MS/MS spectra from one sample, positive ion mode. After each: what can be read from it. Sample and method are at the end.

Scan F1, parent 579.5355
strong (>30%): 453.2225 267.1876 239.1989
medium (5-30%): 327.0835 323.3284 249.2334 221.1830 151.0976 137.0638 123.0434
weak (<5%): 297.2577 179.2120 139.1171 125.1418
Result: Composition C37H71O4+; not identified further. A better scan would help confirm this. Some main peaks are unassigned, so the spectrum may be mixed. Retention 24.5 min.

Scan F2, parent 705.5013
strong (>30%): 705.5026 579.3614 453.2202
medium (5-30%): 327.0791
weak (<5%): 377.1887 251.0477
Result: Tentative formulas, best first: C45H70O4P+ (100% of fragment height). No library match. Retention 24.2 min.

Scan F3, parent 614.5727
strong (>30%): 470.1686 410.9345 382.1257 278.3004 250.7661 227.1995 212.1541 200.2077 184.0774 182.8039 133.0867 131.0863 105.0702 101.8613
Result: Tentative composition C37H76NO5+. Retention 24.5 min.

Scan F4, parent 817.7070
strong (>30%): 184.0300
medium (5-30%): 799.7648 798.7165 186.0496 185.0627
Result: Tentative composition C47H96N2O6P+. What was isolated is the M+2 isotope of that ion. Retention 24.5 min.

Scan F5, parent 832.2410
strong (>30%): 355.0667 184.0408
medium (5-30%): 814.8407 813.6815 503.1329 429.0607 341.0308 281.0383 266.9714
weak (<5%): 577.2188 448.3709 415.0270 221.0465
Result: Likely siloxane background ion. A better scan would help confirm this. Retention 24.1 min.

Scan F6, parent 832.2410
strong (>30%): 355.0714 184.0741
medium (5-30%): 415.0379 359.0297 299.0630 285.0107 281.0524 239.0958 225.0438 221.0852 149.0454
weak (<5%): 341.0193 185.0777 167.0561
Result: Likely siloxane background ion. Retention 24.1 min.

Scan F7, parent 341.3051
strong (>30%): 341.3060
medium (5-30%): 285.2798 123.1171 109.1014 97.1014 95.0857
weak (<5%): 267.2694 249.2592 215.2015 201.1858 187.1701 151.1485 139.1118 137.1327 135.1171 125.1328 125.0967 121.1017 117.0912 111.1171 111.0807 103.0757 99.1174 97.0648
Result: Probably MG 18:0, C21H42O4, as [M+H-H2O]+. Retention 24.5 min.
Peak assignments: 95.0857 C7H11+; 97.1014 C7H13+; 103.0757 C5H11O2+; 109.1014 C8H13+; 111.0807 C7H11O+; 111.1171 C8H15+; 117.0912 C6H13O2+; 121.1017 C9H13+; 123.1171 C9H15+; 125.0967 C8H13O+; 125.1328 C9H17+; 135.1171 C10H15+; 137.1327 C10H17+; 139.1118 C9H15O+; 151.1485 C11H19+; 187.1701 C11H23O2+; 201.1858 C12H25O2+; 215.2015 C13H27O2+; 249.2592 C18H33+ (C3H8O3 lost); 267.2694 C18H35O+ (C3H6O2 lost); 285.2798 C18H37O2+ (C3H4O lost); 341.3060 precursor

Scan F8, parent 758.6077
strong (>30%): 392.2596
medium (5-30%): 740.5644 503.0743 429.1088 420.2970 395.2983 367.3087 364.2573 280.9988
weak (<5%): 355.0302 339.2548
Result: Tentative composition C43H85NO7P+. Retention 24.4 min.

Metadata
Organism or sample type: Homo sapiens
Mass spectrometer: LTQ Orbitrap Velos
Study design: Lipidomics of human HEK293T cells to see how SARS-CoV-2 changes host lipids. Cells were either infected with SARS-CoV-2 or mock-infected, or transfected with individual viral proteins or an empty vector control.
Treatment: mock infection
Strain: HEK293T-ACE2
Material: cells
Project: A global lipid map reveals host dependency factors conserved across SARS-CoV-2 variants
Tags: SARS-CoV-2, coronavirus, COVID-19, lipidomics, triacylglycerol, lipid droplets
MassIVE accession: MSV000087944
